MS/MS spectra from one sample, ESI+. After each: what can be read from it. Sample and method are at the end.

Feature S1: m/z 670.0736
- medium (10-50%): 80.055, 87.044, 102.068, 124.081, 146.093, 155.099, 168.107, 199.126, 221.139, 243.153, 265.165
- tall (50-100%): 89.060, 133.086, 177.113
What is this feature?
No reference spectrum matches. No formula scored well. By mass alone: 89.060 C4H9O2+, 87.044 C4H7O2+. It comes off at 275 s.

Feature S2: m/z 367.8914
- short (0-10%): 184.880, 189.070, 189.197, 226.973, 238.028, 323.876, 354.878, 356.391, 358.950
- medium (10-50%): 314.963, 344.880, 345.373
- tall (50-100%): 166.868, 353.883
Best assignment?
Likely inorganic or metal-containing ion. Estimated probability 0.65. It comes off at 41 s.

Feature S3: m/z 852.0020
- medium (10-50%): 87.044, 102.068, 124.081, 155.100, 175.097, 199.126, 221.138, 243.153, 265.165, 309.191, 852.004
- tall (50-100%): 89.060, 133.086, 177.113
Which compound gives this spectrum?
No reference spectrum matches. No formula scored well. By mass alone: 89.060 C4H9O2+. It comes off at 269 s.

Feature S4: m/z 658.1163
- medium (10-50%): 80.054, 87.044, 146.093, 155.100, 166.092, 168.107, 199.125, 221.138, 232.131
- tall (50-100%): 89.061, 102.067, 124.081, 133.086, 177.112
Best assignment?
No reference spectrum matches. No formula scored well. By mass alone: 146.093 C5H12N3O2+, 87.044 C4H7O2+. It comes off at 279 s.

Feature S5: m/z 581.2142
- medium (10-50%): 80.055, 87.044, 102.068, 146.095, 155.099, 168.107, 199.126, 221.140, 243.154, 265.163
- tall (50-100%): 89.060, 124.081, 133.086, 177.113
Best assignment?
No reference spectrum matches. No formula scored well. By mass alone: 89.060 C4H9O2+, 87.044 C4H7O2+. It comes off at 276 s.

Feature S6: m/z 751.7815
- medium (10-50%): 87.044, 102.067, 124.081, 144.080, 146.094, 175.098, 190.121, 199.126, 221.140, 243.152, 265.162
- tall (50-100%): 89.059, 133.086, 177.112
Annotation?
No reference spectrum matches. No formula scored well. By mass alone: 87.044 C4H7O2+. It comes off at 278 s.

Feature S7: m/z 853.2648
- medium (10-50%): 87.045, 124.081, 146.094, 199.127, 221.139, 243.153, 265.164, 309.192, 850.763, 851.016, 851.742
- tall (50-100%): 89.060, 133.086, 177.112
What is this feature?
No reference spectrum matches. No formula scored well. By mass alone: 89.060 C4H9O2+, 87.045 C4H7O2+. It comes off at 269 s.

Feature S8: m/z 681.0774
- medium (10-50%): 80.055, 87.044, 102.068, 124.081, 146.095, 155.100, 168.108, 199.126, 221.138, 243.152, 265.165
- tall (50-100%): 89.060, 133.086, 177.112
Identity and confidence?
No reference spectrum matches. No formula scored well. By mass alone: 89.060 C4H9O2+, 87.044 C4H7O2+. It comes off at 275 s.

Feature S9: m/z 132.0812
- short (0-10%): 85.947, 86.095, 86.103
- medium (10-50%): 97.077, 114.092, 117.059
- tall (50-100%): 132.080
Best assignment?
Ion formula probably C9H10N+. A better scan would help confirm this. It comes off at 127 s.

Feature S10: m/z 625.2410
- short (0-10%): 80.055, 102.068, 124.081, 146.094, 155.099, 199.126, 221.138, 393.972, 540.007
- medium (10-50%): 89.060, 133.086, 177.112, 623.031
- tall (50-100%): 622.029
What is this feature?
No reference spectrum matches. No formula scored well. By mass alone: 89.060 C4H9O2+. It comes off at 277 s.

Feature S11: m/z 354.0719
- short (0-10%): 104.107, 108.042, 121.058, 129.072, 136.034 [C3H7FN3S+], 139.055, 207.050, 208.067, 332.133
- medium (10-50%): 110.060, 138.056, 170.026 [C7H5FNO3+], 185.049 [C8H8FNO3+•]
- tall (50-100%): 354.071 [precursor]
Best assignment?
[M+H]+ of C15H13F2N3O3S; a weak lead is 4'-O-Demethyl pantoprazole sulfide, COc1c(CSc2nc3ccc(OC(F)F)cc3[nH]2)[nH]ccc1=O or something close to it. Estimated probability 0.56. It comes off at 218 s.
Possible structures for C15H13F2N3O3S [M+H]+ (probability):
  4'-O-Demethyl pantoprazole sulfide, COc1c(CSc2nc3ccc(OC(F)F)cc3[nH]2)[nH]ccc1=O: 0.46
  not listed: 0.54

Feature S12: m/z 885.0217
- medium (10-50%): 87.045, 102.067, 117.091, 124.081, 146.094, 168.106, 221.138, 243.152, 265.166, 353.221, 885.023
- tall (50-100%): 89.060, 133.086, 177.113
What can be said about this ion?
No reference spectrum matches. No formula scored well. By mass alone: 117.091 C6H13O2+, 89.060 C4H9O2+, 87.045 C4H7O2+. It comes off at 270 s.

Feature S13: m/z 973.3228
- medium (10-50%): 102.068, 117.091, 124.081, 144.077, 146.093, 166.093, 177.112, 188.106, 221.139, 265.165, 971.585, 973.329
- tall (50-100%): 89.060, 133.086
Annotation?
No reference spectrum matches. No formula scored well. By mass alone: 144.077 C5H10N3O2+, 117.091 C6H13O2+, 89.060 C4H9O2+. It comes off at 273 s.

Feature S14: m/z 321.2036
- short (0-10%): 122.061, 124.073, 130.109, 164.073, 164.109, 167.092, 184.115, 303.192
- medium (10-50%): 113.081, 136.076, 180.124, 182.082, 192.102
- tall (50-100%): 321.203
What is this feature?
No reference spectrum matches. No formula scored well. By mass alone: 167.092 C7H11N4O+. It comes off at 170 s.

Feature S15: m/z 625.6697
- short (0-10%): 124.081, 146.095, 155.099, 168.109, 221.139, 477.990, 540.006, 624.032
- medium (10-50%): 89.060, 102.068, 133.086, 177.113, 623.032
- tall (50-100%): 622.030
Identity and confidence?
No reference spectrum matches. No formula scored well. By mass alone: 89.060 C4H9O2+. It comes off at 278 s.

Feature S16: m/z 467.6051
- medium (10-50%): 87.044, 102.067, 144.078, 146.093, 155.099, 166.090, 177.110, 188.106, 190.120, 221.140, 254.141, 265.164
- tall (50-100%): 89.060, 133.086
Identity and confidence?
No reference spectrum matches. No formula scored well. By mass alone: 102.067 C3H8N3O+, 89.060 C4H9O2+. It comes off at 232 s.

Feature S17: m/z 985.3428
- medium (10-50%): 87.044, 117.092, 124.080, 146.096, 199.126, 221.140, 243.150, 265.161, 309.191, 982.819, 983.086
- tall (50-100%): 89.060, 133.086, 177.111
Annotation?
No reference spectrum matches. No formula scored well. By mass alone: 146.096 C10H12N+, 89.060 C4H9O2+, 87.044 C4H7O2+. It comes off at 274 s.

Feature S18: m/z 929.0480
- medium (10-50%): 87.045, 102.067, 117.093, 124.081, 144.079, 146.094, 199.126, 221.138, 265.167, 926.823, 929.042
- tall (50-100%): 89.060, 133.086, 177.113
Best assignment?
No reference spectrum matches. No formula scored well. By mass alone: 89.060 C4H9O2+, 87.045 C4H7O2+. It comes off at 272 s.

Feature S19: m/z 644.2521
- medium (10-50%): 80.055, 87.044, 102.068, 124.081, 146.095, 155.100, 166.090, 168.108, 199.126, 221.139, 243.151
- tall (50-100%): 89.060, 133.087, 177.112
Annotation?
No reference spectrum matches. No formula scored well. By mass alone: 89.060 C4H9O2+, 87.044 C4H7O2+. It comes off at 278 s.

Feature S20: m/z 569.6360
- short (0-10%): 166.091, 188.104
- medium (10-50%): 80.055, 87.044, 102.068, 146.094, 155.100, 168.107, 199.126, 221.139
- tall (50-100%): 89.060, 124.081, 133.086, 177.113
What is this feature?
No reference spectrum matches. No formula scored well. By mass alone: 89.060 C4H9O2+, 87.044 C4H7O2+. It comes off at 275 s.

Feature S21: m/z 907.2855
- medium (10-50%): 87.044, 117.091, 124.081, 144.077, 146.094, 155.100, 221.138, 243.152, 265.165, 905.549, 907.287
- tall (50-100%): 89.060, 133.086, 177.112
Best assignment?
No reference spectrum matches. No formula scored well. By mass alone: 144.077 C5H10N3O2+, 117.091 C6H13O2+, 89.060 C4H9O2+, 87.044 C4H7O2+. It comes off at 271 s.

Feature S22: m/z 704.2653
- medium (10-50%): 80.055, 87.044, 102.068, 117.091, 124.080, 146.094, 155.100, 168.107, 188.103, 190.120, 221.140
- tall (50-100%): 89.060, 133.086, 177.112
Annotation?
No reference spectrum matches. No formula scored well. By mass alone: 117.091 C6H13O2+, 89.060 C4H9O2+, 87.044 C4H7O2+. It comes off at 277 s.

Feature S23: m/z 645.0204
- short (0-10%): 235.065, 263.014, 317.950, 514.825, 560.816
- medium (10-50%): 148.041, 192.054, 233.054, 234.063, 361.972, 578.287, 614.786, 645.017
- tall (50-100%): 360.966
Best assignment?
Likely inorganic or metal-containing ion. Estimated probability 0.65. It comes off at 48 s.

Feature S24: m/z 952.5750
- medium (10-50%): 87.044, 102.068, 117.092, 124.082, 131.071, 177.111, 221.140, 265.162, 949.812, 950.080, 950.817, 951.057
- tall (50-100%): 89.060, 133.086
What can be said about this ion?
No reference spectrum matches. No formula scored well. By mass alone: 89.060 C4H9O2+, 87.044 C4H7O2+. It comes off at 273 s.

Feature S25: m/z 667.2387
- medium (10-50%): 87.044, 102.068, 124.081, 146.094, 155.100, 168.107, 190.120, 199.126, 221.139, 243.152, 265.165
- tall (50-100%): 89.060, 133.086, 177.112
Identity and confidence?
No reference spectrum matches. No formula scored well. By mass alone: 89.060 C4H9O2+, 87.044 C4H7O2+. It comes off at 274 s.

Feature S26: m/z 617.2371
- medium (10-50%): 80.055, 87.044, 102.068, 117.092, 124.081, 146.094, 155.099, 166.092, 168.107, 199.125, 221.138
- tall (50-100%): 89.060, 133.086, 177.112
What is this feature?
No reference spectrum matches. No formula scored well. By mass alone: 89.060 C4H9O2+, 87.044 C4H7O2+. It comes off at 277 s.

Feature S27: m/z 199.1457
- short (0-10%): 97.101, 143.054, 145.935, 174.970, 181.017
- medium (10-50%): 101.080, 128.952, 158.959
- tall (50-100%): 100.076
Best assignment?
Possibly a dimer of the ion at 100.076. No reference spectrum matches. No formula scored well. By mass alone: 100.076 C5H10NO+, 97.101 C7H13+. It comes off at 71 s.

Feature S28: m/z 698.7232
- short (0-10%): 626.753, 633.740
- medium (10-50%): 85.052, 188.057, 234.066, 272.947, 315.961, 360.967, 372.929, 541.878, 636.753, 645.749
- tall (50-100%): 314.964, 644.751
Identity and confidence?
Likely inorganic or metal-containing ion. Estimated probability 0.65. It comes off at 46 s.

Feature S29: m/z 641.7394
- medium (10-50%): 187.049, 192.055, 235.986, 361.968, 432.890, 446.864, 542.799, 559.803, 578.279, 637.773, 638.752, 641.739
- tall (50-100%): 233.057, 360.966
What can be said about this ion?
Likely inorganic or metal-containing ion. Estimated probability 0.65. It comes off at 42 s.

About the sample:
Species: Homo sapiens
Mass spectrometer: maXis
Study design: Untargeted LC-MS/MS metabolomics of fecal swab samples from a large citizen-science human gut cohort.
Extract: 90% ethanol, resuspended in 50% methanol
Clinical group: unhealthy (not otherwise specified)
Material: feces
Dataset: AmericanGut3K dataset
Keywords: Fecal
MassIVE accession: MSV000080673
